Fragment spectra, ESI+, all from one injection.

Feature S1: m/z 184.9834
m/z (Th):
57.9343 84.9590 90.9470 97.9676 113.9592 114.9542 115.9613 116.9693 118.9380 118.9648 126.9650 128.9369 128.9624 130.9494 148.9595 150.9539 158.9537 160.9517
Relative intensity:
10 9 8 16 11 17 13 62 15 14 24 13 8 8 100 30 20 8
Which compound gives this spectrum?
Reads as inorganic or metal-containing ion. Estimated probability 0.80. It comes off at 8.8 min.

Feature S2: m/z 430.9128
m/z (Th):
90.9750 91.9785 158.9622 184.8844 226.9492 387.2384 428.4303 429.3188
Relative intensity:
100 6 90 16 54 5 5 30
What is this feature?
Likely salt cluster ion: C6H6O12Na7+. Estimated probability 0.84. It comes off at 8.0 min.

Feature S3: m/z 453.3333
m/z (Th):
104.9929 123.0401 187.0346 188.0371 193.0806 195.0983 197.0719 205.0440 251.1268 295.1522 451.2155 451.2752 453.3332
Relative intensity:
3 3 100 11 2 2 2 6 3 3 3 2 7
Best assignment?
Best ion formula, uncertain: C28H46NaO3+. Estimated probability 0.58. It comes off at 8.3 min.
Candidates for C28H46O3 [M+Na]+, with the chance of each: Cc1c(O)cc2c(c1C=O)OC(C)(CCCC(C)CCCC(C)CCCC(C)C)CC2: 11% | Cc1cc(O)c(C=O)c2c1OC(C)(CCCC(C)CCCC(C)CCCC(C)C)CC2: 10% | CC(=O)c1c(O)ccc2c1OC(C)(CCCC(C)CCCC(C)CCCC(C)C)CC2: 6% | CC(=O)c1cc2c(cc1O)OC(C)(CCCC(C)CCCC(C)CCCC(C)C)CC2: 4% | none of these: 69%
Annotated peaks: 187.0346 = C9H8NaO3+ | 453.3332 = precursor

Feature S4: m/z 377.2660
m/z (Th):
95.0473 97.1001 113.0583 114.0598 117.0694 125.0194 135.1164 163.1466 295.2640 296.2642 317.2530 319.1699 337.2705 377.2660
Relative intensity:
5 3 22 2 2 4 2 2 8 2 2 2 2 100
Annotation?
Fragments with one fitting formula: 163.1466 C12H19+, 135.1164 C10H15+, 117.0694 C9H9+, 97.1001 C7H13+. No formula scored well. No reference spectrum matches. It comes off at 6.8 min.

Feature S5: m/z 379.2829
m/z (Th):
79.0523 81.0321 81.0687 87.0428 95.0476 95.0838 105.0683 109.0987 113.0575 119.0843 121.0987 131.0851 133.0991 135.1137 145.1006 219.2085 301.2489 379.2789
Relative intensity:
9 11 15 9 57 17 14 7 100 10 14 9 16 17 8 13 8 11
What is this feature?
C23H39O4+; most likely C23H38O4 as [M+H]+. No structure assigned. Estimated probability 0.70. It comes off at 6.6 min.
Candidates for C23H38O4 [M+H]+, with the chance of each: Persenone A, CCCCCC=CCC=CCCCCCC=CC(=O)CC(O)COC(C)=O: 49% | none of these: 51%
Annotated peaks: 79.0523 = C6H7+ | 81.0321 = C5H5O+ | 81.0687 = C6H9+ | 87.0428 = C4H7O2+ | 95.0476 = C6H7O+ | 95.0838 = C7H11+ | 105.0683 = C8H9+ | 113.0575 = C6H9O2+ | 119.0843 = C9H11+ | 131.0851 = C10H11+ | 133.0991 = C10H13+ | 145.1006 = C11H13+ | 219.2085 = C16H27+ | 301.2489 = C21H33O+ (loss of C2H6O3) | 379.2789 = precursor

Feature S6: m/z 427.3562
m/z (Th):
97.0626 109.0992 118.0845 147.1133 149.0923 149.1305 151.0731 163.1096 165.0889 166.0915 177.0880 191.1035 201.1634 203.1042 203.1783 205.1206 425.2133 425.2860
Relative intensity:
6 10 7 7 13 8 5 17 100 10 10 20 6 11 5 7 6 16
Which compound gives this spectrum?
C29H47O2+; most likely C29H46O2 as [M+H]+. No structure assigned. Class: Prenol lipids. Estimated probability 0.79. It comes off at 6.8 min.
Candidates for C29H46O2 [M+H]+, with the chance of each: CC(C)=CCCC(C)=CCCC(C)CCCC1(C)CCc2c(C)c(O)c(C)c(C)c2O1: 14% | Cc1c(C)c2c(c(C)c1O)CCC(C)(CCCC(C)CC=CC(C)C=CCC(C)C)O2: 10% | CC(C)=CCCC(C)CCCC(C)=CCCC1(C)CCc2c(C)c(O)c(C)c(C)c2O1 (in silico): 3% | none of these: 73%
Annotated peaks: 109.0992 = C8H13+ | 149.1305 = C11H17+ | 151.0731 = C9H11O2+ | 163.1096 = C11H15O+ | 165.0889 = C10H13O2+ | 177.0880 = C11H13O2+ | 191.1035 = C12H15O2+ | 203.1042 = C13H15O2+ | 203.1783 = C15H23+ | 205.1206 = C13H17O2+

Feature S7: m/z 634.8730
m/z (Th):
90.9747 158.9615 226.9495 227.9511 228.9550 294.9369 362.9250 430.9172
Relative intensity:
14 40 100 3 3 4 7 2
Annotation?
Reads as inorganic or metal-containing ion. Estimated probability 0.80. It comes off at 8.6 min.

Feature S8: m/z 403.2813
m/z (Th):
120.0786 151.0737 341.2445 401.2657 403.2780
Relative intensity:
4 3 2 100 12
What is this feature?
Best ion formula, uncertain: C23H40NaO4+. A better scan would help confirm this. It comes off at 6.5 min.

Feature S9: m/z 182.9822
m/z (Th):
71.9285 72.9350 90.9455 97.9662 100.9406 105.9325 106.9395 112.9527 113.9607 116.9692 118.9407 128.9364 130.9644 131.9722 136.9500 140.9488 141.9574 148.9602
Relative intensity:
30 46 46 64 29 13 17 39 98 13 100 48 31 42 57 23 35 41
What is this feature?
Reads as inorganic or metal-containing ion. Estimated probability 0.80. It comes off at 8.9 min.

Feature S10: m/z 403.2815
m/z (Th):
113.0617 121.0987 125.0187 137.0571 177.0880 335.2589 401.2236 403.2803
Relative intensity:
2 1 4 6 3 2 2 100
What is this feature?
Best ion formula, uncertain: C23H40NaO4+. A better scan would help confirm this. It comes off at 7.0 min.

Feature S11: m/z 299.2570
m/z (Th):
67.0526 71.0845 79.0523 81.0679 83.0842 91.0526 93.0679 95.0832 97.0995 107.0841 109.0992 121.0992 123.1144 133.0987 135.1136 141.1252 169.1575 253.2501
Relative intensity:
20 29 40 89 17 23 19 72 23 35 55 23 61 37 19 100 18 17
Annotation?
Tentatively 10-Oxooctadecanoic acid, CCCCCCCCC(=O)CCCCCCCCC(=O)O (C18H34O3, [M+H]+). Class: Fatty Acyls. Estimated probability 0.65. It comes off at 6.2 min.
Candidates for C18H34O3 [M+H]+, with the chance of each: 10-Oxooctadecanoic acid, CCCCCCCCC(=O)CCCCCCCCC(=O)O: 65% | none of these: 35%
Annotated peaks: 67.0526 = C5H7+ | 71.0845 = C5H11+ | 79.0523 = C6H7+ | 81.0679 = C6H9+ | 83.0842 = C6H11+ | 91.0526 = C7H7+ | 93.0679 = C7H9+ | 97.0995 = C7H13+ | 107.0841 = C8H11+ | 109.0992 = C8H13+ | 121.0992 = C9H13+ | 133.0987 = C10H13+ | 141.1252 = C9H17O+ | 169.1575 = C11H21O+ | 253.2501 = C17H33O+ (loss of CH2O2)

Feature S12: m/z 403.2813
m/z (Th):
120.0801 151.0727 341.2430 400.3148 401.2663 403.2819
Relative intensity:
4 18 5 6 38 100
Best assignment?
Ranked ion formulas (unconfirmed): C25H39O4+ (score 0.31, explains 74%). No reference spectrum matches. It comes off at 6.5 min.

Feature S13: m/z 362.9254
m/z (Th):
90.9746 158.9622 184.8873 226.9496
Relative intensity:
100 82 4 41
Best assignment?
Reads as inorganic or metal-containing ion. Estimated probability 0.80. It comes off at 8.6 min.

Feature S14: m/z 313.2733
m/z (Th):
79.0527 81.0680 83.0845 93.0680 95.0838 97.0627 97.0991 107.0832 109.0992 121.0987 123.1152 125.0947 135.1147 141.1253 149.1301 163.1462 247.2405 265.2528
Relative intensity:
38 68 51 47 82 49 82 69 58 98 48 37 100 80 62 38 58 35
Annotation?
C19H37O3+; most likely C19H36O3 as [M+H]+. No structure assigned. Estimated probability 0.78. It comes off at 6.9 min.
Annotated peaks: 79.0527 = C6H7+ | 81.0680 = C6H9+ | 83.0845 = C6H11+ | 93.0680 = C7H9+ | 95.0838 = C7H11+ | 97.0627 = C6H9O+ | 97.0991 = C7H13+ | 109.0992 = C8H13+ | 123.1152 = C9H15+ | 125.0947 = C8H13O+ | 135.1147 = C10H15+ | 141.1253 = C9H17O+ | 149.1301 = C11H17+ | 163.1462 = C12H19+ | 247.2405 = C18H31+ (loss of CH6O3)

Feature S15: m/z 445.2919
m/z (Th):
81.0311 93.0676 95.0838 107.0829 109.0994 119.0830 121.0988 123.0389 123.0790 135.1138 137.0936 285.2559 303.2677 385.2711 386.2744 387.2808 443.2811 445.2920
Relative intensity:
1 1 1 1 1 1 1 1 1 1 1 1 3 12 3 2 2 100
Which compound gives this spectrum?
Fragments with one fitting formula: 109.0994 C8H13+, 95.0838 C7H11+. No formula scored well. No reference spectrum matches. It comes off at 7.1 min.

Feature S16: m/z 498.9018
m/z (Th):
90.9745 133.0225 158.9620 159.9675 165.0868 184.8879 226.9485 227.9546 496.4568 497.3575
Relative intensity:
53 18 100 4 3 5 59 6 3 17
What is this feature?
Likely salt cluster ion: C7H3O10F6Na6+. Estimated probability 0.96. It comes off at 8.5 min.

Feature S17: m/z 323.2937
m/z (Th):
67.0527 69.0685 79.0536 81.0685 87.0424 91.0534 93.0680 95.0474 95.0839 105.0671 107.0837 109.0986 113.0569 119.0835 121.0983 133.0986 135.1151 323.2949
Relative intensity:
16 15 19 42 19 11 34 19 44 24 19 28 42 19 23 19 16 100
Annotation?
Fragments with one fitting formula: 135.1151 C10H15+, 107.0837 C8H11+, 95.0839 C7H11+, 91.0534 C7H7+, 87.0424 C4H7O2+, 81.0685 C6H9+, 79.0536 C6H7+, 69.0685 C5H9+. Often a marker: 91.0534 (benzyl or tropylium); isomers are possible. No formula scored well. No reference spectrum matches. It comes off at 6.7 min.

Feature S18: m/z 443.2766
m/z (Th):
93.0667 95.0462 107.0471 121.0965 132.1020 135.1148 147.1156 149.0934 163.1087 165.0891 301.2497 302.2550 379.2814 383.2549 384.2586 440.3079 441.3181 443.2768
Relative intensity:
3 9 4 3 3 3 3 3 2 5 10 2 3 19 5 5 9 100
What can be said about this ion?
Precursor loses C2H4O2 to 383.2549. Fragments with one fitting formula: 147.1156 C11H15+, 135.1148 C10H15+. No formula scored well. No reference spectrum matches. It comes off at 7.0 min.

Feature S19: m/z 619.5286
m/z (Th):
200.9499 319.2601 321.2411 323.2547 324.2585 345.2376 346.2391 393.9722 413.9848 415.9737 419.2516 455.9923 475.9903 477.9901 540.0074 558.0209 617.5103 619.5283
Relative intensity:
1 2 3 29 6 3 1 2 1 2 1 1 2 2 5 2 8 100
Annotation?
Ranked ion formulas (unconfirmed): C39H71O5+ (score 0.19, explains 34%). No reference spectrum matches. It comes off at 7.9 min.

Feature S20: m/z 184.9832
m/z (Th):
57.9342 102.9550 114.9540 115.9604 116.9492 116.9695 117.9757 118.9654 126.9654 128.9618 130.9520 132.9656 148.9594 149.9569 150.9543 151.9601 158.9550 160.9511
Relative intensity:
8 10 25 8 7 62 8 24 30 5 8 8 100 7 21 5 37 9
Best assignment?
Reads as inorganic or metal-containing ion. Estimated probability 0.80. It comes off at 8.7 min.

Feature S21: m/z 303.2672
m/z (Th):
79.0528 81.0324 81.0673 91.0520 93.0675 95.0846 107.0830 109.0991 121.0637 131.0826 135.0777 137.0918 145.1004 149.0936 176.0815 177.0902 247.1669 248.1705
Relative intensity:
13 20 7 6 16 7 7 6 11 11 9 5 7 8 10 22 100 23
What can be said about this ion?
The ion is C21H35O+. A better scan would help confirm this. Some main peaks are unassigned, so the spectrum may be mixed. It comes off at 6.8 min.

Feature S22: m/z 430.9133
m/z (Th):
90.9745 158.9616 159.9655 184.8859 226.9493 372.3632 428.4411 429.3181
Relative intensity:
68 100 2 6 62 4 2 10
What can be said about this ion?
Likely salt cluster ion: C6H6O12Na7+. Estimated probability 0.84. It comes off at 8.5 min.

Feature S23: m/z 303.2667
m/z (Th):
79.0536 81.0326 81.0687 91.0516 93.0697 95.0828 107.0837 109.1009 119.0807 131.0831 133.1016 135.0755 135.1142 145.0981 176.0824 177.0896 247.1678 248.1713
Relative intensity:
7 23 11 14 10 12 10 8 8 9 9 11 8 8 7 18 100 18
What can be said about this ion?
Fragments with one fitting formula: 109.1009 C8H13+, 107.0837 C8H11+, 93.0697 C7H9+, 81.0687 C6H9+, 79.0536 C6H7+. No formula scored well. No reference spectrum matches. It comes off at 6.8 min.

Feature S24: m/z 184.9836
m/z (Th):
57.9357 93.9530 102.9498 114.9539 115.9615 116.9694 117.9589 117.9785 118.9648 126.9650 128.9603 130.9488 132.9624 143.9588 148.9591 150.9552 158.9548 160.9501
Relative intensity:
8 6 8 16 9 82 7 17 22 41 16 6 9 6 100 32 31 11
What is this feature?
Reads as inorganic or metal-containing ion. Estimated probability 0.80. It comes off at 8.7 min.

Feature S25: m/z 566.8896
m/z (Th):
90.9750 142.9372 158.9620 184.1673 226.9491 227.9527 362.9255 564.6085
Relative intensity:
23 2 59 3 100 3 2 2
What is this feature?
Reads as inorganic or metal-containing ion. Estimated probability 0.80. It comes off at 8.6 min.

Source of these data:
Species: Homo sapiens
Instrument: maXis
Study design: NIST research grade test materials of homogenized human fecal material from vegan and omnivore donors, in lyophilized and aqueous forms, were analysed by LC-MS in positive mode. Each sample was run in triplicate injections alongside blanks and pooled QC mixes.
Sample metadata: material: homogenized human fecal material; method: positive polarity, maXis Q-TOF
Data set: NIST Human Fecal Material Standards Positive Polarity Q-TOF
MassIVE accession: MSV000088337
